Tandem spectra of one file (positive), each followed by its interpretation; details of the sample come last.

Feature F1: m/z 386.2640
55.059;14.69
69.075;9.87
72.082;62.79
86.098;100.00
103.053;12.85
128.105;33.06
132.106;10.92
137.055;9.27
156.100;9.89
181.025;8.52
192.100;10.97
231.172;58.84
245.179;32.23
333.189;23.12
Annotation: Tentative composition C19H36N3O5+. Retention time: 16.6 min.

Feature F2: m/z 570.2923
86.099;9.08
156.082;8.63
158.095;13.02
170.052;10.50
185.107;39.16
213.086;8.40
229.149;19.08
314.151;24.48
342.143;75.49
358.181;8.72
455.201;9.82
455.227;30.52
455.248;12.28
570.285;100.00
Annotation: Small ions: 156.082 C11H10N+. Retention time: 16.1 min.

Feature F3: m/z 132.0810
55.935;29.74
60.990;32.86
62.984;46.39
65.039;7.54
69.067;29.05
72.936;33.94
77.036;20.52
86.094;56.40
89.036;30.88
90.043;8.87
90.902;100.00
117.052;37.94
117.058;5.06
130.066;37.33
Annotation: Ion formula C9H10N+; adduct and structure open. This scan alone may not settle the call. Some main peaks are unassigned, so the spectrum may be mixed. Retention time: 16.4 min.

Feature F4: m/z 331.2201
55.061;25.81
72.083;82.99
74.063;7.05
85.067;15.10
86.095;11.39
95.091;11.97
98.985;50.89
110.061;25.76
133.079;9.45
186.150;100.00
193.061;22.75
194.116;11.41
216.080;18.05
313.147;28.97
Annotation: Small ions: 110.061 C6H8NO+, 86.095 C5H12N+. Retention time: 16.6 min.

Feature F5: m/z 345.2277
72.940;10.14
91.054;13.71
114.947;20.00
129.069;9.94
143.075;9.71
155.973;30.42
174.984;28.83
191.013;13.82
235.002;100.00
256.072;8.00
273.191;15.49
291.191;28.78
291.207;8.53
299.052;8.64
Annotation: Small ions: 91.054 C7H7+. Retention time: 16.3 min.

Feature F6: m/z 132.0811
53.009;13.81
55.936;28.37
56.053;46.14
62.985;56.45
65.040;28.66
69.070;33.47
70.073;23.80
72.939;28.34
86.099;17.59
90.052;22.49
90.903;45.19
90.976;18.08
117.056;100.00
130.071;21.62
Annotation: Ion formula C9H10N+; adduct and structure open. This scan alone may not settle the call. Some main peaks are unassigned, so the spectrum may be mixed. Retention time: 16.3 min.

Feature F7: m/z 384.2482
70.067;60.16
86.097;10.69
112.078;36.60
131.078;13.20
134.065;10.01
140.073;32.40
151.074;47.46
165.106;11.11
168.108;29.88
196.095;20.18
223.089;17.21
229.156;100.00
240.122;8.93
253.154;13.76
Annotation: Likely formula C19H33N3O5 ([M+H]+, ion C19H34N3O5+). Retention time: 16.1 min.

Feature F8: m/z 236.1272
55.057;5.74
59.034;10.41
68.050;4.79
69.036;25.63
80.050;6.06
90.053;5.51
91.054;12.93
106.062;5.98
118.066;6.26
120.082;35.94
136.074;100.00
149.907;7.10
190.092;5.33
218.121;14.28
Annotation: Small ions: 118.066 C8H8N+, 91.054 C7H7+, 80.050 C5H6N+. Retention time: 16.0 min.

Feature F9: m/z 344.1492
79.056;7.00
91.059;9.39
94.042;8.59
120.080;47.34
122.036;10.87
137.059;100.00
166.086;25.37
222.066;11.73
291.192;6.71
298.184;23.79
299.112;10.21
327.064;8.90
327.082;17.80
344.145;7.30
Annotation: Likely formula C19H21NO5 ([M+H]+, ion C19H22NO5+). Retention time: 16.5 min.
Fragment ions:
  120.080: C8H10N+
  122.036: C7H6O2+•
  137.059: C8H9O2+
  166.086: C9H12NO2+
Structure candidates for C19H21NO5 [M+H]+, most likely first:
  COc1cc(CNC(=O)CCc2ccc(OC(C)=O)cc2)ccc1O 0.14
  other 0.86

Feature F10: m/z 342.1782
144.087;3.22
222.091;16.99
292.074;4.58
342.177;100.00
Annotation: Tentative composition C17H25N3NaO3+. This ion alone may not settle the call. Retention time: 16.6 min.

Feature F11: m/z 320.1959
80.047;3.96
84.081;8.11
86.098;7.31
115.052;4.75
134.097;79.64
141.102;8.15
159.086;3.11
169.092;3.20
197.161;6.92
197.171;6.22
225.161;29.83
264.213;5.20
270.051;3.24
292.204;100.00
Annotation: Tentative composition C17H26N3O3+. Retention time: 16.6 min.
Fragment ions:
  84.081: C5H10N+
  86.098: C5H12N+
  134.097: C9H12N+
  141.102: C7H13N2O+
  225.161: C12H21N2O2+
  292.204: C16H26N3O2+

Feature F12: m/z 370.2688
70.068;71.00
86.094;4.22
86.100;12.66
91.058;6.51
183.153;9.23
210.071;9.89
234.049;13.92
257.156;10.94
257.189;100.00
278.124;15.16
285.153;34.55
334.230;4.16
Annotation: Tentative composition C19H36N3O4+. Retention time: 16.5 min.

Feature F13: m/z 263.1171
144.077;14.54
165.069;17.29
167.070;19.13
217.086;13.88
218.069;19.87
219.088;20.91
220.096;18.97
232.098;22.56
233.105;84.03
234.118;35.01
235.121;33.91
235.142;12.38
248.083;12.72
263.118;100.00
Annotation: Ion formula C17H15N2O+; adduct and structure open. This scan alone may not settle the call. Retention time: 16.2 min.

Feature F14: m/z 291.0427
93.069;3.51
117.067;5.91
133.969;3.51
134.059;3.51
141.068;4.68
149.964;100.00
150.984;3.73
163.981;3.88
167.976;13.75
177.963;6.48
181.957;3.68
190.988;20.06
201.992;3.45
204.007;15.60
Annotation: Likely inorganic or metal-containing ion. Retention time: 16.3 min.

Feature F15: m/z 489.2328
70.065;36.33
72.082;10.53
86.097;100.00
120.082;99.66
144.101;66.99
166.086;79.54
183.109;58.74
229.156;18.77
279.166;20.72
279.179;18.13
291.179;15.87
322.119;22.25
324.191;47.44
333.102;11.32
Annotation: Small ions: 120.082 C8H10N+, 86.097 C5H12N+, 70.065 C4H8N+. Commonly read as 120.082 (phenylalanine immonium), 86.097 (leucine or isoleucine immonium), 70.065 (proline immonium), though other structures fit. Retention time: 16.1 min.

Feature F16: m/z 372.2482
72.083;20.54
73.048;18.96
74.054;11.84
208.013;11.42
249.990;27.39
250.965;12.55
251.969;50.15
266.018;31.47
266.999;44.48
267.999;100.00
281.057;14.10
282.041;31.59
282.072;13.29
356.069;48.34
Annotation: Ion formula C18H34N3O5+; adduct and structure open. This ion alone may not settle the call. Some main peaks are unassigned, so the spectrum may be mixed. Retention time: 16.5 min.

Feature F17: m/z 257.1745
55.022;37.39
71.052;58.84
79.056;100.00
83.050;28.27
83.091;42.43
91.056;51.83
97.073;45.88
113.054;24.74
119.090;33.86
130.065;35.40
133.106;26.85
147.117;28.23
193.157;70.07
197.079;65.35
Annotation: Likely formula C14H24O4 ([M+H]+, ion C14H25O4+). Some main peaks are unassigned, so the spectrum may be mixed. Retention time: 16.5 min.

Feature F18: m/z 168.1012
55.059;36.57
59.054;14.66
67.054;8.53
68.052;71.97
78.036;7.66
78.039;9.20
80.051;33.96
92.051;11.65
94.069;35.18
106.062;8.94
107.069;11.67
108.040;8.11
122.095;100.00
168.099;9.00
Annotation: Neutral losses: CH2O2 to 122.095. Small ions: 67.054 C5H7+. Retention time: 16.4 min.

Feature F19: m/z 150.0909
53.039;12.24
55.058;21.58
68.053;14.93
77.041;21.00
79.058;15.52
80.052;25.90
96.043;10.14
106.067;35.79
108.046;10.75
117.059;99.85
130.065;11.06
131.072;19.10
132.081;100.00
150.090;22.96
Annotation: Tentative composition C9H12NO+. Possibly formed in the source. Retention time: 16.3 min.

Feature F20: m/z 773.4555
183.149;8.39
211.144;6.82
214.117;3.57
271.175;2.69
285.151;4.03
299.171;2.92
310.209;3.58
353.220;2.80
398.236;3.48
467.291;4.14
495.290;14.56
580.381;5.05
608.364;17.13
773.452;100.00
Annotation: Likely formula C38H60N8O9 ([M+H]+, ion C38H61N8O9+). Class: Polypeptides. Retention time: 16.0 min.
Fragment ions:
  183.149: C10H19N2O+
  211.144: C11H19N2O2+
  310.209: C11H28N5O5+
  773.452: C38H61N8O9+ precursor

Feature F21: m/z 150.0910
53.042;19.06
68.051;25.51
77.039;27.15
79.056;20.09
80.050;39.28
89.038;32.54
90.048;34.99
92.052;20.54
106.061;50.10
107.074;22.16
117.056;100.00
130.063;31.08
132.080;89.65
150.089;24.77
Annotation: Ion formula C9H12NO+; adduct and structure open. Possibly formed in the source. Retention time: 16.3 min.

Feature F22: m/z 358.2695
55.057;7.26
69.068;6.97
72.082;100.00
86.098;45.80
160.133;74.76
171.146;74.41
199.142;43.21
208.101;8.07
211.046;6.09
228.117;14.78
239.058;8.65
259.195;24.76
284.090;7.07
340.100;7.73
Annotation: Tentative composition C18H36N3O4+. This scan alone may not settle the call. Retention time: 16.2 min.

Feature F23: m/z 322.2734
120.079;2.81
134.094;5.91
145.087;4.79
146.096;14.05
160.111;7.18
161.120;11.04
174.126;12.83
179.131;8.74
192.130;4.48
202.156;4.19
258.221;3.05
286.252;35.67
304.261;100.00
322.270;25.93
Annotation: Neutral losses: 2 H2O to 286.252. Retention time: 16.1 min.

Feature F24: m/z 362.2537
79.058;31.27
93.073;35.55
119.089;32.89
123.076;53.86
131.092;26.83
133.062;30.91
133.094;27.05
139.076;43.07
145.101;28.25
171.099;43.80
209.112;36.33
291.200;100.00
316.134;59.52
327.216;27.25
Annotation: Tentative composition C18H36NO6+. This spectrum alone may not be enough to confirm it. Some main peaks are unassigned, so the spectrum may be mixed. Retention time: 16.4 min.

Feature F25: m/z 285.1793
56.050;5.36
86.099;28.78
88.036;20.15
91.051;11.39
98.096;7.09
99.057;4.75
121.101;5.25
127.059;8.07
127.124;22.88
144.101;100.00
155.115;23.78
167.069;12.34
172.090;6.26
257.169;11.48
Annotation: Small ions: 127.124 C7H15N2+, 121.101 C9H13+, 98.096 C6H12N+, 56.050 C3H6N+. Retention time: 16.4 min.

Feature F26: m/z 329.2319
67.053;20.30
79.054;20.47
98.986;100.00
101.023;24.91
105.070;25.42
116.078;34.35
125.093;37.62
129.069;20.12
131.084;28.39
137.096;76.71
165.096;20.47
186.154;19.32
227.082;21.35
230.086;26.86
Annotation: Tentative composition C18H33O5+. Some main peaks are unassigned, so the spectrum may be mixed. Retention time: 15.9 min.

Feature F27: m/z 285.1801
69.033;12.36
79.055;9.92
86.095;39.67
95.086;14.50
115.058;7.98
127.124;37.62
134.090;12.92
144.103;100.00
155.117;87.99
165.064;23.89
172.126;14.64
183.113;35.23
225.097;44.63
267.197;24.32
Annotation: Small ions: 144.103 C7H14NO2+, 95.086 C7H11+, 79.055 C6H7+. Retention time: 16.3 min.

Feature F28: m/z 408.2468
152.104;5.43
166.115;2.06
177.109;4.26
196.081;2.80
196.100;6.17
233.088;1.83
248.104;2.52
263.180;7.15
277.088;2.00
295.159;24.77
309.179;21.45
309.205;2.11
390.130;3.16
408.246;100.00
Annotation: Tentative composition C19H35N3NaO5+. This ion alone may not settle the call. Retention time: 16.6 min.

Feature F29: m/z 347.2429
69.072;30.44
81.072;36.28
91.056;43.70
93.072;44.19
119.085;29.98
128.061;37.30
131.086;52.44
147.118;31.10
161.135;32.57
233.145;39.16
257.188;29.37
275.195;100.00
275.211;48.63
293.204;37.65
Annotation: Tentative composition C18H35O6+. This spectrum alone may not be enough to confirm it. Some main peaks are unassigned, so the spectrum may be mixed. Retention time: 16.2 min.

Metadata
Source given for the study: vinegar
Mass spectrometer: Agilent 5977B,  TripleTOF5600
Material: commercial vinegar
Study: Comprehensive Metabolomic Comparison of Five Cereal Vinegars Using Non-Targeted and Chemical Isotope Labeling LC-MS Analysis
